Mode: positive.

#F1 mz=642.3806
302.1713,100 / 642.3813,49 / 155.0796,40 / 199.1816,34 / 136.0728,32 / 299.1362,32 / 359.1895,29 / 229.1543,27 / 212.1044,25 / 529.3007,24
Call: C29H52N7O9+; most likely C29H51N7O9 as [M+H]+. No structure assigned. This scan alone may not settle the call. RT = 3.9 min.
Fragment ions: m/z 155.0796 C5H9N5O+•; m/z 229.1543 C11H21N2O3+; m/z 529.3007 C28H41N4O6+; m/z 642.3813 precursor

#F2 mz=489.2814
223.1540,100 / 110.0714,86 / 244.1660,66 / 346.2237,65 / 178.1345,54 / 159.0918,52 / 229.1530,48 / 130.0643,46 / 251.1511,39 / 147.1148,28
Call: Small ions: 130.0643 C9H8N+. Often a marker: 130.0643 (indole methylene); isomers are possible. Formula: undetermined. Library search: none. RT = 4.0 min

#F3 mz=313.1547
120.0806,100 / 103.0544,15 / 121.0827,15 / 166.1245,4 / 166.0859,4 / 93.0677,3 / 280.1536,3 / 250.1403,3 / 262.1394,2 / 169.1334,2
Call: Tentatively Phe-Phe, NC(Cc1ccccc1)C(=O)NC(Cc1ccccc1)C(=O)O or a related isomer (C18H20N2O3, [M+H]+). Class: Carboxylic acids and derivatives. This scan alone may not settle the call. RT = 3.8 min.
Possible structures for C18H20N2O3 [M+H]+ (probability): Phe-Phe, NC(Cc1ccccc1)C(=O)NC(Cc1ccccc1)C(=O)O 0.52; Cc1ccc(NC(=O)NC(Cc2ccccc2)C(=O)O)cc1C 0.04; not listed 0.44
Fragment ions: m/z 103.0544 C8H7+; m/z 120.0806 C8H10N+

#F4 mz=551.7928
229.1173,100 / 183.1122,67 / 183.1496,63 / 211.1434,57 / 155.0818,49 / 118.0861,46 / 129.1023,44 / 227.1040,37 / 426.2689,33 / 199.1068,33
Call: Small ions: 118.0861 C5H12NO2+. Formula: undetermined. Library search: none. RT = 4.1 min

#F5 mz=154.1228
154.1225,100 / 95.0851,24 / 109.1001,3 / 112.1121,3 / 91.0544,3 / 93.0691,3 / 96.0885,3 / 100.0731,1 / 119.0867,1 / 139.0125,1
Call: Mass differences fit C2H2O to 112.1121. Ranked ion formulas (unconfirmed): C9H16NO+ (46% of fragment height). Top candidate: [M+H]+ of C9H15NO. If C9H16NO+: assigned ions: 112.1121 C7H14N+, 109.1001 C8H13+, 95.0851 C7H11+, 93.0691 C7H9+, 91.0544 C7H7+. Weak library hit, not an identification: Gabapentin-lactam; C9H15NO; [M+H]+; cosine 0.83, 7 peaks. RT = 4.3 min

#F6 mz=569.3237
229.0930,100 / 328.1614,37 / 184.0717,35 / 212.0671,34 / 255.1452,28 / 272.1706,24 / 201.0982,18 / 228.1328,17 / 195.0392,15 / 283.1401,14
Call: Formula: undetermined. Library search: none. RT = 3.7 min

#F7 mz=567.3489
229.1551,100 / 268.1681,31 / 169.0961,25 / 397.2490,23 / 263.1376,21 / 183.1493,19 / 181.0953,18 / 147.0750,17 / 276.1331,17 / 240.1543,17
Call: C27H47N6O7+; most likely C27H46N6O7 as [M+H]+. No structure assigned. This scan alone may not settle the call. RT = 4.2 min.
Fragment ions: m/z 169.0961 C8H13N2O2+; m/z 183.1493 C10H19N2O+; m/z 229.1551 C11H21N2O3+; m/z 240.1543 C8H22N3O5+; m/z 263.1376 C14H19N2O3+; m/z 268.1681 C18H22NO+; m/z 276.1331 C14H18N3O3+; m/z 397.2490 C24H33N2O3+

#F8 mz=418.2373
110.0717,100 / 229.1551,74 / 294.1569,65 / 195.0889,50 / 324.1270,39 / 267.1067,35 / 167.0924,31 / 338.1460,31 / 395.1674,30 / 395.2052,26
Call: Formula: undetermined. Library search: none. RT = 3.9 min

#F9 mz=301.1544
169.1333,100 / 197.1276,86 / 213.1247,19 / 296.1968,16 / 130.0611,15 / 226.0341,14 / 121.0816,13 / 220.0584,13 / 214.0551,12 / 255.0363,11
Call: Tentative composition C17H21N2O3+. RT = 3.7 min.
Fragment ions: m/z 169.1333 C9H17N2O+; m/z 197.1276 C10H17N2O2+

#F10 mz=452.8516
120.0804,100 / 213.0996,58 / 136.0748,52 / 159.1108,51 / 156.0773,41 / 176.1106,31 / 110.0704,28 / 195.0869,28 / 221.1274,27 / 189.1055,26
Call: Small ions: 120.0804 C8H10N+, 110.0704 C5H8N3+. Often a marker: 120.0804 (phenylalanine immonium), 110.0704 (histidine immonium); isomers are possible. Formula: undetermined. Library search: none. RT = 3.9 min

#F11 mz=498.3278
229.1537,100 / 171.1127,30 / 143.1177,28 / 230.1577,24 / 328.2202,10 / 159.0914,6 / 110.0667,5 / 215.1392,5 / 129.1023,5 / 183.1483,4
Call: C24H44N5O6+; most likely C24H43N5O6 as [M+H]+. No structure assigned. RT = 4.0 min.
Fragment ions: m/z 129.1023 C6H13N2O+; m/z 143.1177 C7H15N2O+; m/z 159.0914 C10H11N2+; m/z 171.1127 C8H15N2O2+; m/z 183.1483 C10H19N2O+; m/z 215.1392 C10H19N2O3+; m/z 229.1537 C11H21N2O3+

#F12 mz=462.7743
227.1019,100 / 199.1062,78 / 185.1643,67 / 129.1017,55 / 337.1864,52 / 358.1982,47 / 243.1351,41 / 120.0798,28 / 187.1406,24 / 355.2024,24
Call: Small ions: 120.0798 C8H10N+. Often a marker: 120.0798 (phenylalanine immonium); isomers are possible. Formula: undetermined. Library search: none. RT = 3.7 min

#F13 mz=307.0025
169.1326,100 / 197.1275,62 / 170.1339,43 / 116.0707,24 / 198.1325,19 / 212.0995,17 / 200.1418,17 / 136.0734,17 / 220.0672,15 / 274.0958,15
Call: Ion formula C10H9ClN4NaO2S+; adduct and structure open. Another ion of the same compound would help confirm this. Much of the strong signal is not assigned to this ion. RT = 3.6 min

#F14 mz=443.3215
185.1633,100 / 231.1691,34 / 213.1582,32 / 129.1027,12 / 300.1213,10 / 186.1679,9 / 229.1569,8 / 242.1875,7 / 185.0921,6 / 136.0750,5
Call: Tentative composition C22H43N4O5+. RT = 4.2 min.
Possible structures for C22H42N4O5 [M+H]+ (probability): CC(C)CC(NC(=O)C(NC(=O)C(CC(C)C)NC(=O)C(N)C(C)C)C(C)C)C(=O)O 0.20; not listed 0.80
Fragment ions: m/z 129.1027 C6H13N2O+; m/z 136.0750 C8H10NO+; m/z 185.0921 C8H13N2O3+; m/z 185.1633 C10H21N2O+; m/z 213.1582 C11H21N2O2+; m/z 231.1691 C11H23N2O3+

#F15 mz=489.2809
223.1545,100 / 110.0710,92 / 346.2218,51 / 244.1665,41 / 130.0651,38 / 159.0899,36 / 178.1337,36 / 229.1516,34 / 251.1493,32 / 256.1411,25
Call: Small ions: 130.0651 C9H8N+. Often a marker: 130.0651 (indole methylene); isomers are possible. Formula: undetermined. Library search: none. RT = 4.0 min

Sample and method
Organisms in the study include: Homo sapiens, Rattus norvegicus
Mass spectrometer: maXis
Preparation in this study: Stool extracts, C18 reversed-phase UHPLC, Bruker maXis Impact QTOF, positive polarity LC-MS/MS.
Material: stool
Method: C18 RP-UHPLC, positive mode, Bruker maXis Impact
Project: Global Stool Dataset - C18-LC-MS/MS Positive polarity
